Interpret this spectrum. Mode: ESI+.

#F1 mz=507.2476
strong, >30%: m/z 146.9816 [C2H5NaO4P+]	507.2482 [C25H41NaO7P+ precursor]
medium, 10-30%: m/z 383.2560 [C23H36NaO3+]
weak, <10%: m/z 67.0546 [C5H7+]	79.0545 [C6H7+]	81.0701 [C6H9+]	91.0541 [C7H7+]	93.0698 [C7H9+]	105.0697 [C8H9+]	119.0855 [C9H11+]	129.0546 [C6H9O3+]	133.1008 [C10H13+]	176.9924 [C3H7NaO5P+]	463.2204 [C23H37NaO6P+ (loss of C2H4O)]
Assignment: Best ion formula, uncertain: C25H41NaO7P+. Another ion of the same compound would help confirm this. (p = 0.61). It comes off at 10.2 min.

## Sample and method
Sample origin: Homo sapiens
MS platform: Q Exactive
Material: NIST SRM 1950 reference serum
Method: in-source fragmentation 75 eV
Study: Benchmarking dataset - NIST 1950 Serum - Dilutions and in-source fragmentation experiments
Keywords: Benchmarking
MassIVE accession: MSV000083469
